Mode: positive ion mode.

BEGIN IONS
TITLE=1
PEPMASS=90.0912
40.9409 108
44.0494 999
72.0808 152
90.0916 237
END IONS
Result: Likely formula C4H11NO ([M+H]+, ion C4H12NO+). Estimated probability 0.88. The spectrum may be mixed. RT 3.6 min. Collision energy 50.
Ranked candidates for C4H11NO [M+H]+: 0.41 Dimethylethanolamine, CN(C)CCO; 0.12 2-(ethylamino)ethanol, CCNCCO; 0.03 1-(dimethylamino)ethanol, CC(O)N(C)C; 0.44 something else
Peak assignments: 44.0494 C2H6N+ (loss of C2H6O); 72.0808 C4H10N+ (loss of H2O); 90.0916 precursor

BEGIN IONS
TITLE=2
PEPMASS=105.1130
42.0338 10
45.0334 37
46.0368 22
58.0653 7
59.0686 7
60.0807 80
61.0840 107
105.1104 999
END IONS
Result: No formula scored well. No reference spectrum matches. The spectrum may be mixed. RT 3.7 min. Collision energy 50.

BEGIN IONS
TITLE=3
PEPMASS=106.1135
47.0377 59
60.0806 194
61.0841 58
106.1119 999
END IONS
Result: The ion is C5H14NO+. What was isolated is the M+2 isotope of that ion. Estimated probability 0.92. RT 3.7 min. Collision energy 50.

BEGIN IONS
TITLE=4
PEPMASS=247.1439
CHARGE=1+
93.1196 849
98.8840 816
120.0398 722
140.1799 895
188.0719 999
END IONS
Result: The ion is C14H19N2O2+. This scan alone may not settle the call. Much of the strong signal is not assigned to this ion. RT 3.7 min. Collision energy 50.

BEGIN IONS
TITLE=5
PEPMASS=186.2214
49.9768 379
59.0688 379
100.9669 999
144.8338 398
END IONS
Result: Tentative composition C12H28N+. Much of the strong signal is not assigned to this ion. The spectrum may be mixed. RT 3.7 min. Collision energy 50.

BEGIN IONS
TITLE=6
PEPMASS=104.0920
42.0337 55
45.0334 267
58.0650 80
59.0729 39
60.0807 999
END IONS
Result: No formula scored well. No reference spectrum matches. The spectrum may be mixed. RT 3.7 min. Collision energy 50.

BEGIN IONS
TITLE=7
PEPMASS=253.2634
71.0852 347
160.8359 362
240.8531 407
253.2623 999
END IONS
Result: Tentative composition C16H33N2+. This scan alone may not settle the call. RT 3.7 min. Collision energy 50.

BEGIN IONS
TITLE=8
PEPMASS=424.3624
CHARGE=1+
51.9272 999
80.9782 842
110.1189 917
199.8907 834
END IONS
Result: Tentative composition C22H50NO6+. This scan alone may not settle the call. Much of the strong signal is not assigned to this ion. RT 3.7 min. Collision energy 50.

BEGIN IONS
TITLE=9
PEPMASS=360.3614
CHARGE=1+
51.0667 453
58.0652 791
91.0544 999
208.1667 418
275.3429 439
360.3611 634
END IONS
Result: [M]+ of C25H46N; probably Cetalkonium, CCCCCCCCCCCCCCCC[N+](C)(C)Cc1ccccc1 or a near isomer. Estimated probability 0.84. RT 3.7 min. Collision energy 50.
Ranked candidates for C25H46N [M]+: 0.49 Cetalkonium, CCCCCCCCCCCCCCCC[N+](C)(C)Cc1ccccc1; 0.04 benzyl-(2-ethyltetradecyl)-dimethylazanium, CCCCCCCCCCCCC(CC)C[N+](C)(C)Cc1ccccc1; 0.03 benzyl-dimethyl-(2-methylpentadecyl)azanium, CCCCCCCCCCCCCC(C)C[N+](C)(C)Cc1ccccc1; 0.44 something else
Peak assignments: 58.0652 C3H8N+; 91.0544 C7H7+; 360.3611 precursor

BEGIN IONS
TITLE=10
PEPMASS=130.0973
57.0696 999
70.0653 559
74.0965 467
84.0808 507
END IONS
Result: Likely formula C5H11N3O ([M+H]+, ion C5H12N3O+). Estimated probability 0.77. The spectrum may be mixed. RT 3.7 min. Collision energy 50.
Peak assignments: 57.0696 C4H9+ (loss of CH3N3O); 70.0653 C4H8N+ (loss of CH4N2O); 74.0965 C4H12N+ (loss of CN2O)

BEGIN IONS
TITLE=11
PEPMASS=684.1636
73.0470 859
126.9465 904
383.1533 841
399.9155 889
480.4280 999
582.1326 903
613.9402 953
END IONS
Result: Reads as siloxane background ion. This scan alone may not settle the call. Estimated probability 0.93. RT 3.7 min. Collision energy 50.

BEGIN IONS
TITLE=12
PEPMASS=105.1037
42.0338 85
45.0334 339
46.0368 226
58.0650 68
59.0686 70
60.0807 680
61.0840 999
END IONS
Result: No formula scored well. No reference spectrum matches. The spectrum may be mixed. RT 3.7 min. Collision energy 50.

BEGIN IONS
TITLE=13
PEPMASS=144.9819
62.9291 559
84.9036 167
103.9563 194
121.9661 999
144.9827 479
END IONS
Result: Reads as inorganic or metal-containing ion. Estimated probability 0.65. RT 3.7 min. Collision energy 50.

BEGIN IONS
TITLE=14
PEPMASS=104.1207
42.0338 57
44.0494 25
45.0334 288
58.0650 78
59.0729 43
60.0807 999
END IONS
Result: No formula scored well. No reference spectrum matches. The spectrum may be mixed. RT 3.7 min. Collision energy 50.

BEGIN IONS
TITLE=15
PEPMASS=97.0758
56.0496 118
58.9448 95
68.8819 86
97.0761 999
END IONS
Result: The ion is C5H9N2+. RT 3.7 min. Collision energy 50.

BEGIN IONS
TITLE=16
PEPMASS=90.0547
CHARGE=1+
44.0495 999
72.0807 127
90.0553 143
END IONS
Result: [M+H]+ of C3H7NO2; best candidate, uncertain: Alanine, CC(N)C(=O)O. Likely class: Carboxylic acids and derivatives. Estimated probability 0.51. RT 3.7 min. Collision energy 50.
Ranked candidates for C3H7NO2 [M+H]+: 0.51 Alanine, CC(N)C(=O)O; 0.13 Sarcosine, CNCC(=O)O; 0.36 something else
Peak assignments: 44.0495 C2H6N+ (loss of CH2O2); 90.0553 precursor

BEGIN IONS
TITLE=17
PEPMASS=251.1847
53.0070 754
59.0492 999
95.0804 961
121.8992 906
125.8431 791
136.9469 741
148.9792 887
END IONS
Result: Tentative composition C12H27O5+. This scan alone may not settle the call. Much of the strong signal is not assigned to this ion. RT 3.7 min. Collision energy 50.

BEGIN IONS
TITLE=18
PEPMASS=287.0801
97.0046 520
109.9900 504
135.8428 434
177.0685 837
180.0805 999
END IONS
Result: Tentative composition C9H21O6P2+. This scan alone may not settle the call. Much of the strong signal is not assigned to this ion. RT 3.7 min. Collision energy 50.

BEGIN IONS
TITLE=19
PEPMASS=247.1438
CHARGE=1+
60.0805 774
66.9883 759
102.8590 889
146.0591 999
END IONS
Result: Tentative composition C14H19N2O2+. Estimated probability 0.60. RT 3.7 min. Collision energy 50.
Peak assignments: 60.0805 C3H10N+; 146.0591 C9H8NO+

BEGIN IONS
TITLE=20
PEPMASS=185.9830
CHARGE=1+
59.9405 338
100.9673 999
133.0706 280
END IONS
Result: Reads as inorganic or metal-containing ion. This scan alone may not settle the call. Estimated probability 0.78. RT 3.8 min. Collision energy 50.

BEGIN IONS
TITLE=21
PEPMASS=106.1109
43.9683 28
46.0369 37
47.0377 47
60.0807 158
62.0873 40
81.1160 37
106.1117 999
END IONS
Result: Precursor loses C3H9N to 47.0377. No formula scored well. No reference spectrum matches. RT 3.8 min. Collision energy 50.

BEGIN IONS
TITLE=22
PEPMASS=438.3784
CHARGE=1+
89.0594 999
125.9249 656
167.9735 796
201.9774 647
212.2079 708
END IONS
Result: Tentative composition C23H52NO6+. This scan alone may not settle the call. Much of the strong signal is not assigned to this ion. RT 3.8 min. Collision energy 50.

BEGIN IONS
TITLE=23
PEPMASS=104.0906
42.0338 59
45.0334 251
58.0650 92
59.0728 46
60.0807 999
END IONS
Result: No formula scored well. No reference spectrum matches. The spectrum may be mixed. RT 3.8 min. Collision energy 50.

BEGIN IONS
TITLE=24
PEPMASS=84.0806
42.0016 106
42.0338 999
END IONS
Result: The ion is C5H10N+. This scan alone may not settle the call. Estimated probability 0.98. RT 3.8 min. Collision energy 50.
Peak assignments: 42.0338 C2H4N+ (loss of C3H6)

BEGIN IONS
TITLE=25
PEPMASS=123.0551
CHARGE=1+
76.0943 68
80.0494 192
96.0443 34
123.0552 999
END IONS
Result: [M+H]+ of C6H6N2O; best candidate, uncertain: Nicotinamide, NC(=O)c1cccnc1. Estimated probability 0.57. RT 3.8 min. Collision energy 50.
Ranked candidates for C6H6N2O [M+H]+: 0.57 Nicotinamide, NC(=O)c1cccnc1; 0.13 Isonicotinamide, NC(=O)c1ccncc1; 0.30 something else
Peak assignments: 80.0494 C5H6N+ (loss of HNCO); 96.0443 C5H6NO+ (loss of HCN); 123.0552 precursor

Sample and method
Source: Homo sapiens (uninfected)
Acquired on: Thermo Orbitrap Exploris 240
Material: red blood cells
Health: uninfected
Time: 12 h
Treatment: vehicle (DMSO)
This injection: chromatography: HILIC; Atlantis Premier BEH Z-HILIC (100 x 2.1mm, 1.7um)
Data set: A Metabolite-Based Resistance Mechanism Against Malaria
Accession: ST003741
